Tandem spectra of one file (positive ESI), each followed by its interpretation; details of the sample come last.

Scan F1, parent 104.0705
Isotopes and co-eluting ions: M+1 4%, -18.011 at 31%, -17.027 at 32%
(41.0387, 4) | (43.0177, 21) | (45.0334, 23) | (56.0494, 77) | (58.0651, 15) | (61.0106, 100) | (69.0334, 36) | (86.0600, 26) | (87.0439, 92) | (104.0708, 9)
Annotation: Likely formula C4H9NO2 ([M+H]+, ion C4H10NO2+). It comes off at 7.6 min. Collision energy 50.
Ranked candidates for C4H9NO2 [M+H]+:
- (3-aminooxetan-3-yl)methanol, NC1(CO)COC1: 0.11
- something else: 0.89
Peak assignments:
- m/z 41.0387 C3H5+
- m/z 43.0177 C2H3O+
- m/z 45.0334 C2H5O+
- m/z 56.0494 C3H6N+
- m/z 58.0651 C3H8N+
- m/z 69.0334 C4H5O+
- m/z 86.0600 C4H8NO+
- m/z 87.0439 C4H7O2+
- m/z 104.0708 C4H10NO2+ (precursor)

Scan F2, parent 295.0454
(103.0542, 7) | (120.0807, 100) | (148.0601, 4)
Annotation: Tentative formulas, best first: C10H11F3N2O3P+, score 0.14. Small ions: 103.0542 C8H7+. The spectrum may be mixed. It comes off at 7.6 min. Collision energy 50.

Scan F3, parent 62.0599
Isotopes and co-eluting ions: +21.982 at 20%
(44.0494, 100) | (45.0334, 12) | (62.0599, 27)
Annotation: Ethanolamine, NCCO; C2H7NO, [M+H]+. No standard was run. Likely class: Organonitrogen compounds. It comes off at 7.6 min. Collision energy 50.
Ranked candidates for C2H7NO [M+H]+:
- Ethanolamine, NCCO: 0.94
- something else: 0.06
Peak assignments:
- m/z 44.0494 C2H6N+
- m/z 45.0334 C2H5O+
- m/z 62.0599 C2H8NO+ (precursor)

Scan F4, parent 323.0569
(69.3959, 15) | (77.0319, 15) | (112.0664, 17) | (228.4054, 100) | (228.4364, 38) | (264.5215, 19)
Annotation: Ion formula probably C11H16KN4O3S+. Another ion of the same compound would help confirm this. Much of the strong signal is not assigned to this ion. It comes off at 7.6 min. Collision energy 50.

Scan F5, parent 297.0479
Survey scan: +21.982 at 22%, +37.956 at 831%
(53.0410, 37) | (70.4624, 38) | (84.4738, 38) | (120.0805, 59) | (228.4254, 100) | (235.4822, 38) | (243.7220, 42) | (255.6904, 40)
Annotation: Ion formula C10H14KN2O6+; adduct and structure open. Another ion of the same compound would help confirm this. Much of the strong signal is not assigned to this ion. It comes off at 7.6 min. Collision energy 50.

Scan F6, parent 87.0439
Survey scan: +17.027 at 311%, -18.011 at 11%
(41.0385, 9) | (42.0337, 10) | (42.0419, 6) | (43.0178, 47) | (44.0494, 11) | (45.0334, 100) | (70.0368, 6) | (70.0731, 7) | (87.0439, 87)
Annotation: Ion formula C4H7O2+; adduct and structure open. It comes off at 7.6 min. Collision energy 50.
Ranked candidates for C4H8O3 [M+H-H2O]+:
- 3-hydroxybutyric acid, CC(O)CC(=O)O: 0.22
- something else: 0.78
Peak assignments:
- m/z 41.0385 C3H5+
- m/z 43.0178 C2H3O+
- m/z 45.0334 C2H5O+
- m/z 87.0439 C4H7O2+ (precursor)

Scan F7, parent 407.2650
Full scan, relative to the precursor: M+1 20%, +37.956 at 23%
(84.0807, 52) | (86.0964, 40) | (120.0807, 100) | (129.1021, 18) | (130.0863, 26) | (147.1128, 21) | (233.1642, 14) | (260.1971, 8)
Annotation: [M+H]+ of C21H34N4O4; a weak lead is phenylalanylleucyllysine, CC(C)CC(NC(=O)C(N)Cc1ccccc1)C(=O)NC(CCCCN)C(=O)O or something close to it. Likely class: Polypeptides. It comes off at 7.6 min. Collision energy 50.
Ranked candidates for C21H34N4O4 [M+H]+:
- phenylalanylleucyllysine, CC(C)CC(NC(=O)C(N)Cc1ccccc1)C(=O)NC(CCCCN)C(=O)O: 0.68
- FIK, CCC(C)C(NC(=O)C(N)Cc1ccccc1)C(=O)NC(CCCCN)C(=O)O: 0.04
- something else: 0.28
Peak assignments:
- m/z 84.0807 C5H10N+
- m/z 86.0964 C5H12N+
- m/z 120.0807 C8H10N+
- m/z 129.1021 C6H13N2O+
- m/z 130.0863 C6H12NO2+
- m/z 147.1128 C6H15N2O2+
- m/z 233.1642 C14H21N2O+
- m/z 260.1971 C12H26N3O3+

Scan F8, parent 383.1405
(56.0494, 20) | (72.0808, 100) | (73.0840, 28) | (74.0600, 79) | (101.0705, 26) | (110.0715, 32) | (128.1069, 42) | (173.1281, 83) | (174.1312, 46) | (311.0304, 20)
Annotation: Tentative formulas, best first: C12H23N4O10+, score 0.33. Small ions: 173.1281 C8H17N2O2+, 128.1069 C7H14NO+, 110.0715 C5H8N3+, 101.0705 C4H9N2O+, 74.0600 C3H8NO+, 72.0808 C4H10N+, 56.0494 C3H6N+. The spectrum may be mixed. It comes off at 7.6 min. Collision energy 50.

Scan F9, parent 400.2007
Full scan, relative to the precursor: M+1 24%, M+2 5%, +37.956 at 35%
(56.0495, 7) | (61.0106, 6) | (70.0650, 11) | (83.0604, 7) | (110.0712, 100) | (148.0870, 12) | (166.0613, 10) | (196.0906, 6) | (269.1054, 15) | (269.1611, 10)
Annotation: [M+H]+ of C17H29N5O4S; a weak lead is CSCCC(N)C(=O)NC(Cc1cnc[nH]1)C(=O)NC(CC(C)C)C(=O)O or something close to it. It comes off at 7.6 min. Collision energy 50.
Ranked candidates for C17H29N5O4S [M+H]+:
- CCC(C)C(NC(=O)C(Cc1cnc[nH]1)NC(=O)C(N)CCSC)C(=O)O: 0.07
- CSCCC(N)C(=O)NC(Cc1cnc[nH]1)C(=O)NC(CC(C)C)C(=O)O: 0.06
- something else: 0.87
Peak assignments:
- m/z 56.0495 C3H6N+
- m/z 61.0106 C2H5S+
- m/z 70.0650 C4H8N+
- m/z 83.0604 C4H7N2+
- m/z 110.0712 C5H8N3+
- m/z 148.0870 C8H10N3+
- m/z 166.0613 C7H8N3O2+
- m/z 196.0906 C9H14N3S+
- m/z 269.1611 C12H21N4O3+

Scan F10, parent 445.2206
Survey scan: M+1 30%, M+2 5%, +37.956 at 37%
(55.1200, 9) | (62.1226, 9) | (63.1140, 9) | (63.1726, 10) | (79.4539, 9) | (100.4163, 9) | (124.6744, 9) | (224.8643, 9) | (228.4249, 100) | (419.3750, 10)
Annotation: Ion formula C21H34KN4O4+; adduct and structure open. Another ion of the same compound would help confirm this. Much of the strong signal is not assigned to this ion. It comes off at 7.6 min. Collision energy 50.

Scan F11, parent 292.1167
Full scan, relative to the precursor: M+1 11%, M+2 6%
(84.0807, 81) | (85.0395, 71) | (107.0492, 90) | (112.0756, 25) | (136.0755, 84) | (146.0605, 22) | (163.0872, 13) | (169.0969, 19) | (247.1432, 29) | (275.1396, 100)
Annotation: Small ions: 169.0969 C8H13N2O2+, 136.0755 C8H10NO+, 112.0756 C6H10NO+, 107.0492 C7H7O+, 85.0395 C3H5N2O+, 84.0807 C5H10N+. It comes off at 7.6 min. Collision energy 50.

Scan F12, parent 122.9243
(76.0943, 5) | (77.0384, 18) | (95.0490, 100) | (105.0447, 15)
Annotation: No confident match or formula. The spectrum may be mixed. It comes off at 7.6 min. Collision energy 50.

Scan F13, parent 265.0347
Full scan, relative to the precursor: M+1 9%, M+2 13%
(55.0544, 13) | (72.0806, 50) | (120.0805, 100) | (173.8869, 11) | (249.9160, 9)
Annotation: Small ions: 55.0544 C4H7+. It comes off at 7.6 min. Collision energy 50.

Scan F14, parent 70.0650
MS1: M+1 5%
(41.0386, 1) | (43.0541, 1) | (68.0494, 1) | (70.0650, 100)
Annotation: Ion formula C4H8N+; adduct and structure open. Possibly formed in the source. It comes off at 7.6 min. Collision energy 50.
Peak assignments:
- m/z 41.0386 C3H5+
- m/z 43.0541 C3H7+
- m/z 70.0650 C4H8N+ (precursor)

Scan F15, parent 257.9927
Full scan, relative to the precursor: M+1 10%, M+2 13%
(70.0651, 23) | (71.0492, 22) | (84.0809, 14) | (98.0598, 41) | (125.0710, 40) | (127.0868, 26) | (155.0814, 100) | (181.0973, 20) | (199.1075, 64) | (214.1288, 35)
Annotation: No annotation. It comes off at 7.6 min. Collision energy 50.

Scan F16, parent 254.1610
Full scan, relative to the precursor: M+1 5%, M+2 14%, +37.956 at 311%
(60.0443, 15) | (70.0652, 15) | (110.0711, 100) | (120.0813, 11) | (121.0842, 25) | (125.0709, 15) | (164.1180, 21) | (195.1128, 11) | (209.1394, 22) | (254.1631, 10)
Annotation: Ion formula probably C11H20N5O2+. This spectrum alone may not be enough to confirm it. It comes off at 7.6 min. Collision energy 50.
Ranked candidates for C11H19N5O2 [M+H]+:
- Verpacamide A, NC(N)=NCCCC1NC(=O)C2CCCN2C1=O: 0.41
- something else: 0.59
Peak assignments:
- m/z 60.0443 C2H6NO+
- m/z 70.0652 C4H8N+
- m/z 110.0711 C5H8N3+
- m/z 120.0813 C8H10N+
- m/z 125.0709 C6H9N2O+
- m/z 164.1180 C9H14N3+
- m/z 195.1128 C10H15N2O2+
- m/z 209.1394 C10H17N4O+
- m/z 254.1631 C11H20N5O2+ (precursor)

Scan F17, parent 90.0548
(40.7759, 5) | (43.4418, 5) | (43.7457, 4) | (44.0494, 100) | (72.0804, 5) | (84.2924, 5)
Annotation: [M+H]+ of C3H7NO2; best candidate, uncertain: Alanine, CC(N)C(=O)O. It comes off at 7.6 min. Collision energy 50.
Ranked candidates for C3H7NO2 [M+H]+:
- Alanine, CC(N)C(=O)O: 0.51
- Sarcosine, CNCC(=O)O: 0.13
- something else: 0.36
Peak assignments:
- m/z 44.0494 C2H6N+

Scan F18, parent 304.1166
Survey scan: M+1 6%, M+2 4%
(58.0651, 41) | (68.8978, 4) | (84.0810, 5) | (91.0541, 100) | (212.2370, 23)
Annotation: Small ions: 91.0541 C7H7+, 58.0651 C3H8N+. It comes off at 7.6 min. Collision energy 50.

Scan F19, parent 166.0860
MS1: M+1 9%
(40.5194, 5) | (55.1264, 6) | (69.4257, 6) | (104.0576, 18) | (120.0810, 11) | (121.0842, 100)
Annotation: Ion formula C9H12NO2+; adduct and structure open. Much of the strong signal is not assigned to this ion. It comes off at 7.6 min. Collision energy 50.

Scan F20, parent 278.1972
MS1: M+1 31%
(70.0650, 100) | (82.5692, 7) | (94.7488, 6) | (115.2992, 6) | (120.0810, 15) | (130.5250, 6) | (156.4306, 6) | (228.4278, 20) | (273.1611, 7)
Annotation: Ion formula probably C14H24N5O+. It comes off at 7.7 min. Collision energy 50.
Peak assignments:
- m/z 70.0650 C4H8N+
- m/z 120.0810 C8H10N+

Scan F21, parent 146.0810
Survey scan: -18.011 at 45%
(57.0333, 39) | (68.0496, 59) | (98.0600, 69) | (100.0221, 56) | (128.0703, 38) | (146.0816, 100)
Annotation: Likely formula C6H11NO3 ([M+H]+, ion C6H12NO3+). It comes off at 7.7 min. Collision energy 50.
Ranked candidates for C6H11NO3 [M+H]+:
- OCC1NC=CC(O)C1O (in silico): 0.10
- something else: 0.90
Peak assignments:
- m/z 57.0333 C3H5O+
- m/z 68.0496 C4H6N+
- m/z 98.0600 C5H8NO+
- m/z 128.0703 C6H10NO2+
- m/z 146.0816 C6H12NO3+ (precursor)

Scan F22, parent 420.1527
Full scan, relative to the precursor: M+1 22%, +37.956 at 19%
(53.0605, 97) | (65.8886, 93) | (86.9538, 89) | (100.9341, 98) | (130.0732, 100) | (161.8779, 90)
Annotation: Ion formula C18H27KN3O6+; adduct and structure open. Another ion of the same compound would help confirm this. Much of the strong signal is not assigned to this ion. It comes off at 7.7 min. Collision energy 50.

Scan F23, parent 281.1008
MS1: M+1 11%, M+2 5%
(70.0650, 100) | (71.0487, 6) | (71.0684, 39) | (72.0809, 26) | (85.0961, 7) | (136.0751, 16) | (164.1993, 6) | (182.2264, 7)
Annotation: Likely formula C13H14N4O2 ([M+Na]+, ion C13H14N4NaO2+). A better scan would help confirm this. It comes off at 7.7 min. Collision energy 50.
Ranked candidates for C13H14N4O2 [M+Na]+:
- 1-[2-(dimethylamino)ethyl]chromeno[3,4-d]triazol-4-one, CN(C)CCn1nnc2c(=O)oc3ccccc3c21: 0.34
- something else: 0.66
Peak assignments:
- m/z 70.0650 C4H8N+
- m/z 71.0487 C4H7O+
- m/z 72.0809 C4H10N+
- m/z 136.0751 C8H10NO+

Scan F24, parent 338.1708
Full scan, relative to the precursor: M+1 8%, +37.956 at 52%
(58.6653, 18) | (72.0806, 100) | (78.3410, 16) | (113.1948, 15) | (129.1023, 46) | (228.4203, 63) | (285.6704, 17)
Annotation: Likely formula C16H23N3O5 ([M+H]+, ion C16H24N3O5+). It comes off at 7.7 min. Collision energy 50.
Peak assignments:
- m/z 72.0806 C4H10N+
- m/z 129.1023 C6H13N2O+

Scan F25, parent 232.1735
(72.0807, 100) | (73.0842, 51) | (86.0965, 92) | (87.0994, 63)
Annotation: [M+H]+ of C11H22N2O3; a weak lead is ValylIsoleucine, CCC(C)C(NC(=O)C(N)C(C)C)C(=O)O or something close to it. What was isolated is the M+1 isotope of that ion. It comes off at 7.7 min. Collision energy 50.

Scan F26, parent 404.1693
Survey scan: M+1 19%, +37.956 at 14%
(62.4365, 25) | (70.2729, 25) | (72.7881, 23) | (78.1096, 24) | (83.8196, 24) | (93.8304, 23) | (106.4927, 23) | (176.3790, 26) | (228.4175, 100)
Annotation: Ion formula C17H27KN5O4+; adduct and structure open. Another ion of the same compound would help confirm this. Much of the strong signal is not assigned to this ion. It comes off at 7.7 min. Collision energy 50.

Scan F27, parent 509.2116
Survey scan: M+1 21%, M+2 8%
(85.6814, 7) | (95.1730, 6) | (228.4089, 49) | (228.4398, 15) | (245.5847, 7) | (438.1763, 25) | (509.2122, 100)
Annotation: Ion formula C20H34KN6O7+; adduct and structure open. Another ion of the same compound would help confirm this. It comes off at 7.7 min. Collision energy 50.

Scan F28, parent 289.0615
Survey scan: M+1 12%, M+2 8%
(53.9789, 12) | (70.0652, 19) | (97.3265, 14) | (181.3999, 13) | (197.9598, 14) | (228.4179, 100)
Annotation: Ion formula C9H18KN2O4S+; adduct and structure open. Another ion of the same compound would help confirm this. Much of the strong signal is not assigned to this ion. It comes off at 7.7 min. Collision energy 50.

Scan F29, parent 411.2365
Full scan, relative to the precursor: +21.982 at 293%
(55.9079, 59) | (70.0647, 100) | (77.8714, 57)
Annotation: Ion formula C18H36KN4O4+; adduct and structure open. Another ion of the same compound would help confirm this. It comes off at 7.7 min. Collision energy 50.

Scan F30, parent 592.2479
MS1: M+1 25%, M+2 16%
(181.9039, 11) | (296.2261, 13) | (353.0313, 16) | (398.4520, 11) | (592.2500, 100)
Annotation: Ion formula probably C24H39KN7O8+. Another ion of the same compound would help confirm this. It comes off at 7.7 min. Collision energy 50.

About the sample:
Species: Escherichia coli
Instrument: Thermo Orbitrap Exploris 240
Material: culture supernatant
Dose: 4x MIC
Time: 4 h
Strain: clinical isolate
Dataset: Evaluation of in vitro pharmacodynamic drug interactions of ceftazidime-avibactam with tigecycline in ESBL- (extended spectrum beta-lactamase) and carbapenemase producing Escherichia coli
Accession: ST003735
